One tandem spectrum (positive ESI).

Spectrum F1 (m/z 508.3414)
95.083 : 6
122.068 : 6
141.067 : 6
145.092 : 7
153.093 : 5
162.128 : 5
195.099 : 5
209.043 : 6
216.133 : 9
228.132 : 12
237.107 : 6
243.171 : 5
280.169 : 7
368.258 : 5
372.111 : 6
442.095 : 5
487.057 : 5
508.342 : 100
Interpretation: Tentative composition C30H47NNaO4+. Another ion of the same compound would help confirm this. Observed at 186 s.

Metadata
Species: Homo sapiens
Instrument: maXis
Extract: methanol-water (1:1)
Method: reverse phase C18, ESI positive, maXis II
Material: feces
Clinical group: liver cirrhosis
Title: twin study
Keywords: fecal, NAFLD, twins
